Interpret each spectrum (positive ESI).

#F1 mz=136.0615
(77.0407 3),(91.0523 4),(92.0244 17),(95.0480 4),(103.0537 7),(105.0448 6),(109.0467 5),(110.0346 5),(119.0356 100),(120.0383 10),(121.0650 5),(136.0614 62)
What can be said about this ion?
Composition C5H6N5+; not identified further. A better scan would help confirm this. Confidence 0.93. tR 0.3 min.
Peak assignments: 92.0244 C4H2N3+ (loss of CH4N2); 119.0356 C5H3N4+ (loss of NH3); 136.0614 C5H6N5+ (precursor)

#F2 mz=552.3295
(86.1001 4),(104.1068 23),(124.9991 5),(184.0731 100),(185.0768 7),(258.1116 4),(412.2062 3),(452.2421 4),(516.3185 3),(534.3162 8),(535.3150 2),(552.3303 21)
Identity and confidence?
Tentatively the lipid LPC 18:2;O2 (C26H50NO9P, [M+H]+). Confidence 0.89. tR 5.3 min.
Peak assignments: 104.1068 C5H14NO+; 124.9991 C2H6O4P+; 184.0731 C5H15NO4P+; 534.3162 C26H49NO8P+ (loss of H2O); 552.3303 C26H51NO9P+ (precursor)

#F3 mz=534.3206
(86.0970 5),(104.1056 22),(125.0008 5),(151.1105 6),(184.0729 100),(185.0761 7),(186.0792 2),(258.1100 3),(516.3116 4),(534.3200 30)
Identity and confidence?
Probably PC 18:2, C26H48NO8P, as [M+H]+. Confidence 0.87. tR 6.0 min.
Peak assignments: 86.0970 C5H12N+; 125.0008 C2H6O4P+; 184.0729 C5H15NO4P+; 534.3200 C26H49NO8P+ (precursor)

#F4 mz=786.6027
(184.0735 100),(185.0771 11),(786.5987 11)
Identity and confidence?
Composition C44H85NO8P+; not identified further. Confidence 0.99. tR 7.6 min.
Peak assignments: 184.0735 C5H15NO4P+; 786.5987 C44H85NO8P+ (precursor)

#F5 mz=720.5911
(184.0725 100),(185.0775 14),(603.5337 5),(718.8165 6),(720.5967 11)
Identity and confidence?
Probably PC O-32:0, C40H82NO7P, as [M+H]+. Confidence 0.87. tR 10.2 min.
Peak assignments: 184.0725 C5H15NO4P+; 603.5337 C39H71O4+; 720.5967 C40H83NO7P+ (precursor)

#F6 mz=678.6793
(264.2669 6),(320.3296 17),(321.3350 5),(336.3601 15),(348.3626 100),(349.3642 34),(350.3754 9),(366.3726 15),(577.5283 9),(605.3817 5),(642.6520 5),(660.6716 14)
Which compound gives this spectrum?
Probably Cer 44:1;O2, C44H87NO3, as [M+H]+. Confidence 0.72. tR 10.7 min.
Peak assignments: 264.2669 C18H34N+; 320.3296 C22H42N+; 348.3626 C24H46N+; 366.3726 C24H48NO+; 642.6520 C44H84NO+ (loss of 2 H2O)

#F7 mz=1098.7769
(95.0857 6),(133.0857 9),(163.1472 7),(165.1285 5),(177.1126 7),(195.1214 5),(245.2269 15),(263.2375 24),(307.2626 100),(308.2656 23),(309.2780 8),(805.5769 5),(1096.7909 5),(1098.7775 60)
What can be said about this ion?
Small ions: 165.1285 C11H17O+, 95.0857 C7H11+. No formula scored well. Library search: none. tR 12.3 min.

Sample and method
Source given for the study: food metagenome
MS platform: maXis
Study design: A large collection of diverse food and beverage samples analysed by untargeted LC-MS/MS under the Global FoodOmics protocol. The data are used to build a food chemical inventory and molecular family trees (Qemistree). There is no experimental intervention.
Material: corn starch
Method: dilution 5x
Study: GFOP - subsets - Qemistree
